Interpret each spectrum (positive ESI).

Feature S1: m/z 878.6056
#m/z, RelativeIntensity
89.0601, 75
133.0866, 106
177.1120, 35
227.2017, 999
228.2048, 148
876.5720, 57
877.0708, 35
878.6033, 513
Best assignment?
Best ion formula, uncertain: C42H88NO17+. Another ion of the same compound would help confirm this. tR 6.2 min.

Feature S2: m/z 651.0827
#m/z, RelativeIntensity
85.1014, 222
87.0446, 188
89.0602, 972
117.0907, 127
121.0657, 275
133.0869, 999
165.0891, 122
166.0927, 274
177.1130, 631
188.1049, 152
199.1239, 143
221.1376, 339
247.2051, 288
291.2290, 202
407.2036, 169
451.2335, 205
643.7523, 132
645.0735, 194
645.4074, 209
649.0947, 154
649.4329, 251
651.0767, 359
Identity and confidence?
Fragments with one fitting formula: 89.0602 C4H9O2+, 87.0446 C4H7O2+, 85.1014 C6H13+. Possible markers: 89.0602 (polyethylene glycol unit). tR 6.1 min.

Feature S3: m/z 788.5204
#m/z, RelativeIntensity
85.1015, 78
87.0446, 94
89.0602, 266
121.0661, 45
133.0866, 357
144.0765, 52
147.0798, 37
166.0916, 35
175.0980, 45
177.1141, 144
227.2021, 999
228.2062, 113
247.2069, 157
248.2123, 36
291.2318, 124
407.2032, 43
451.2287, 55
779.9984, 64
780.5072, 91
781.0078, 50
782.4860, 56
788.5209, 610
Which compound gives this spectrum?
Fragments with one fitting formula: 89.0602 C4H9O2+, 87.0446 C4H7O2+, 85.1015 C6H13+. Possible markers: 89.0602 (polyethylene glycol unit). tR 6.2 min.

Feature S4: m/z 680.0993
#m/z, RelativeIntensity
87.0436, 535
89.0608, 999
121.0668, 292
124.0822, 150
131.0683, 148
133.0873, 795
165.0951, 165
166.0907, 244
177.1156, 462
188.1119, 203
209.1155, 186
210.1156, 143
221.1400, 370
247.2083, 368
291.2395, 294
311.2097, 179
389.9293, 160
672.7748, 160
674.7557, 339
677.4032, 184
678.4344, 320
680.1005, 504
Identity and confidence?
Fragments with one fitting formula: 87.0436 C4H7O2+. tR 6.1 min.

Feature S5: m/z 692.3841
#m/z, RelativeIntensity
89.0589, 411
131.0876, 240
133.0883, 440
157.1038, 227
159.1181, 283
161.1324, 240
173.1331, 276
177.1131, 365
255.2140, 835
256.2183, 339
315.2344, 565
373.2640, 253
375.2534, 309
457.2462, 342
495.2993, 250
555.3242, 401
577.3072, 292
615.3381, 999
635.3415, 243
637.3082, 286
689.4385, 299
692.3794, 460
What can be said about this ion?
Best ion formula, uncertain: C33H58NO14+. A better scan would help confirm this. tR 6.1 min.

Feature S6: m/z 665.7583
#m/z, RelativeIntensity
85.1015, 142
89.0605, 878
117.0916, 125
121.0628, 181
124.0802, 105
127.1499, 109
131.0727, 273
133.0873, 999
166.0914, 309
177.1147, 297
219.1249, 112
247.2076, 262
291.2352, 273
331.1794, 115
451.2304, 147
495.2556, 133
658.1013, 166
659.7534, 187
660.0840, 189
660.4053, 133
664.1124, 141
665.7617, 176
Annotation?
Fragments with one fitting formula: 117.0916 C6H13O2+, 89.0605 C4H9O2+, 85.1015 C6H13+. Possible markers: 89.0605 (polyethylene glycol unit). tR 6.1 min.

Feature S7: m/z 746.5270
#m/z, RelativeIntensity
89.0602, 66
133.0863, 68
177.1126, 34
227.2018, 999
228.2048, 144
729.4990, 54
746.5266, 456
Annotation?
Best ion formula, uncertain: C36H76NO14+. A better scan would help confirm this. tR 6.2 min.

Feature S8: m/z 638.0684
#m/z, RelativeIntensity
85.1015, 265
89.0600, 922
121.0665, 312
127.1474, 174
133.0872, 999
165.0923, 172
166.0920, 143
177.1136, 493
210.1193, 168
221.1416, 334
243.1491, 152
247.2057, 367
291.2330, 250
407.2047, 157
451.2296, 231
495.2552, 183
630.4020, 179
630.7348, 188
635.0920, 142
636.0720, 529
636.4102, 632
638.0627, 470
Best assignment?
Fragments with one fitting formula: 127.1474 C9H19+, 89.0600 C4H9O2+, 85.1015 C6H13+. Possible markers: 89.0600 (polyethylene glycol unit). tR 6.1 min.

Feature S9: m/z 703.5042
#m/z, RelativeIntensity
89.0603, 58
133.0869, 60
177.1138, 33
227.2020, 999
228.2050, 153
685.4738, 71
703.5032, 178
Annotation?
Best ion formula, uncertain: C34H72NO13+. The selected precursor is its M+1 isotope peak. tR 6.2 min.

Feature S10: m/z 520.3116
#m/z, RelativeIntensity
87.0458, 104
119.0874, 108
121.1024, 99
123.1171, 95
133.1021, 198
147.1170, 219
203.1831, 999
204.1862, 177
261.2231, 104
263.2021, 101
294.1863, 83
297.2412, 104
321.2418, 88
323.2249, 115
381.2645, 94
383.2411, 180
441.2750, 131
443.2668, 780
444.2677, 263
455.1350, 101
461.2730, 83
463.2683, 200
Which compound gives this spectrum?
The ion is C25H46NO10+. A better scan would help confirm this. tR 6.1 min.

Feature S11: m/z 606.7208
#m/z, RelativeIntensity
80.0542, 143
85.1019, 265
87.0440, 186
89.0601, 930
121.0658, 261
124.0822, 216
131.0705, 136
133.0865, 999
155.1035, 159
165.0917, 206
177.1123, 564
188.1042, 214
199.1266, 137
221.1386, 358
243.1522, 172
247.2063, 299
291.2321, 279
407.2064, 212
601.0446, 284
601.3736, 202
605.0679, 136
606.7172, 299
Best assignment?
Fragments with one fitting formula: 165.0917 C10H13O2+, 131.0705 C6H11O3+, 89.0601 C4H9O2+, 87.0440 C4H7O2+, 85.1019 C6H13+. Possible markers: 89.0601 (polyethylene glycol unit). tR 6.1 min.

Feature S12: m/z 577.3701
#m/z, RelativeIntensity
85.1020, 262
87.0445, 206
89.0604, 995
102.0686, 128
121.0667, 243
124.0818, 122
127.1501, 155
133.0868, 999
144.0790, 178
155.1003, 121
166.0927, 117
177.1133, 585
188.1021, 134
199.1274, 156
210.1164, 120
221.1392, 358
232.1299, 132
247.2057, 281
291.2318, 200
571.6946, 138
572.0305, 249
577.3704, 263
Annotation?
Fragments with one fitting formula: 89.0604 C4H9O2+, 87.0445 C4H7O2+, 85.1020 C6H13+. Possible markers: 89.0604 (polyethylene glycol unit). tR 6.2 min.

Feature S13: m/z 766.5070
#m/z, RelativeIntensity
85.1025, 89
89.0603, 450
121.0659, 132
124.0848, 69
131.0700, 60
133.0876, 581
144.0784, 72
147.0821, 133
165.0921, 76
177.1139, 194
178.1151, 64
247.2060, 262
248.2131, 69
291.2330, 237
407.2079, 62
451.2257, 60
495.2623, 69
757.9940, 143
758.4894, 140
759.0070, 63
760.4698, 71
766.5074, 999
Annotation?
Fragments with one fitting formula: 89.0603 C4H9O2+. Possible markers: 89.0603 (polyethylene glycol unit). tR 6.2 min.

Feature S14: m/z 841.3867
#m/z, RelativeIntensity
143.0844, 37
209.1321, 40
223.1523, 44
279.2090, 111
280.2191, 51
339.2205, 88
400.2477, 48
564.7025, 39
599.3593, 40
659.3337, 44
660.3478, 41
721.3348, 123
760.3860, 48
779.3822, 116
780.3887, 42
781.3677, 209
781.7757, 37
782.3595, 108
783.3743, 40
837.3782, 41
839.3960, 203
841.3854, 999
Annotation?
Best ion formula, uncertain: C41H54N8NaO10+. A better scan would help confirm this. tR 6.0 min.
Annotated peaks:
  143.0844 C11H11+
  209.1321 C16H17+
  280.2191 C21H28+•
  339.2205 C12H28N8NaO2+
  779.3822 C40H52N8NaO7+ (loss of CH2O3)
  782.3595 C40H51N6NaO9+•
  841.3854 C41H54N8NaO10+ (precursor)

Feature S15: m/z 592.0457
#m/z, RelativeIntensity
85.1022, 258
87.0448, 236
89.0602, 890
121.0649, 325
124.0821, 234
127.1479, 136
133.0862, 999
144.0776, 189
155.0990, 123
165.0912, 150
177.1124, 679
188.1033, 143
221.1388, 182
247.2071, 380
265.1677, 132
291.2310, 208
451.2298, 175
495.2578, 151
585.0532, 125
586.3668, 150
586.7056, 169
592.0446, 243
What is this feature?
Fragments with one fitting formula: 127.1479 C9H19+, 121.0649 C8H9O+, 89.0602 C4H9O2+, 87.0448 C4H7O2+. Possible markers: 89.0602 (polyethylene glycol unit). tR 6.2 min.

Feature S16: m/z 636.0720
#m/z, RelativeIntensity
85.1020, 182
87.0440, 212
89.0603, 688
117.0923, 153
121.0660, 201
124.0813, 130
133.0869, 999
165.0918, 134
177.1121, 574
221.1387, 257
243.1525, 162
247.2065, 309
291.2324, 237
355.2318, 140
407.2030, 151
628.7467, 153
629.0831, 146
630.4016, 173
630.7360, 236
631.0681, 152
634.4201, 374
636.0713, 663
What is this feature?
Fragments with one fitting formula: 89.0603 C4H9O2+, 87.0440 C4H7O2+, 85.1020 C6H13+. Possible markers: 89.0603 (polyethylene glycol unit). tR 6.1 min.

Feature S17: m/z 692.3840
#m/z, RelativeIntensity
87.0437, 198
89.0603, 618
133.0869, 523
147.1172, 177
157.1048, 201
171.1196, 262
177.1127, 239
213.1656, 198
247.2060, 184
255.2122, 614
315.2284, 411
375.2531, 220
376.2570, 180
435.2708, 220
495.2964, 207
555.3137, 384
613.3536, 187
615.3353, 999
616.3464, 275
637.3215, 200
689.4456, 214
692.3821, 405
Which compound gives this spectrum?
Best ion formula, uncertain: C33H58NO14+. tR 6.1 min.
Annotated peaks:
  87.0437 C4H7O2+
  89.0603 C4H9O2+
  147.1172 C11H15+
  177.1127 C8H17O4+
  247.2060 C17H27O+
  375.2531 C23H35O4+
  435.2708 C25H39O6+
  555.3137 C29H47O10+ (loss of C4H11NO4)
  613.3536 C32H53O11+ (loss of CH5NO3)
  615.3353 C31H51O12+ (loss of C2H7NO2)
  616.3464 C31H52O12+•
  692.3821 C33H58NO14+ (precursor)

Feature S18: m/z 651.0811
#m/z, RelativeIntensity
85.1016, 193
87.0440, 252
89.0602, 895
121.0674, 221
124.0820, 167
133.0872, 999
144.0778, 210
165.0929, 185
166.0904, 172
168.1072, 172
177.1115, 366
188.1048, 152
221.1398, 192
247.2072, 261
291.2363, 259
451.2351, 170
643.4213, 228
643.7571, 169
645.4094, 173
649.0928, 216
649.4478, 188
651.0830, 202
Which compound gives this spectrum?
Fragments with one fitting formula: 89.0602 C4H9O2+, 87.0440 C4H7O2+, 85.1016 C6H13+. Possible markers: 89.0602 (polyethylene glycol unit). tR 6.1 min.

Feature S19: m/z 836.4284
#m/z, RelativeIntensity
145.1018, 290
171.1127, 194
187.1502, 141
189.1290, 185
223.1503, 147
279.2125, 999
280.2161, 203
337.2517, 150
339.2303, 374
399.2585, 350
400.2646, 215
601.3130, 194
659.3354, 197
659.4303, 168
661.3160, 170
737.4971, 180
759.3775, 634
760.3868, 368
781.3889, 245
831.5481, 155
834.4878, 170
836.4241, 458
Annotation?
Best ion formula, uncertain: C39H66NO18+. Another ion of the same compound would help confirm this. tR 6.0 min.

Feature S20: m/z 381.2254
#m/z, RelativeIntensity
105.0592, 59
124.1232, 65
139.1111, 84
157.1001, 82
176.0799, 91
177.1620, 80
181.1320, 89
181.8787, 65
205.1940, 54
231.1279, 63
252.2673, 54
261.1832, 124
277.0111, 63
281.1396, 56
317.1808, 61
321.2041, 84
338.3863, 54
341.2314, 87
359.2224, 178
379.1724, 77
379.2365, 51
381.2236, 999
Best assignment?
Best ion formula, uncertain: C19H34NaO6+. A better scan would help confirm this. tR 6.1 min.

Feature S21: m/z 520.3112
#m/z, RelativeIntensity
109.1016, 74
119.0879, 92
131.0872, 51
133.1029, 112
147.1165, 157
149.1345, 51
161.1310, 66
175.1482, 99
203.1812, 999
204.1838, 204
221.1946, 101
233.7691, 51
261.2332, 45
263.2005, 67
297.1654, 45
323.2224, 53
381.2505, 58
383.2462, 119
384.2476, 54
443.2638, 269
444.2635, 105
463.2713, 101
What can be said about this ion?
The ion is C25H46NO10+. A better scan would help confirm this. tR 6.1 min.

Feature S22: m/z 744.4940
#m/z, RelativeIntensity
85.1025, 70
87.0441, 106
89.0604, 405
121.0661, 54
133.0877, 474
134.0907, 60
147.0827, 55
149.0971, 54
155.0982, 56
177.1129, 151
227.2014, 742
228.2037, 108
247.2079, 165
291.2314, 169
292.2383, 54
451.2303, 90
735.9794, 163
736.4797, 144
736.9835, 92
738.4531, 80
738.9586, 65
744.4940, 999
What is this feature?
Fragments with one fitting formula: 89.0604 C4H9O2+, 87.0441 C4H7O2+. Possible markers: 89.0604 (polyethylene glycol unit). tR 6.2 min.

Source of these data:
Sample origin: Homo sapiens
Mass spectrometer: maXis
Study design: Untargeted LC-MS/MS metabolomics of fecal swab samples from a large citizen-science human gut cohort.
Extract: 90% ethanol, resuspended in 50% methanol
Material: feces
Title: AmericanGut3K dataset
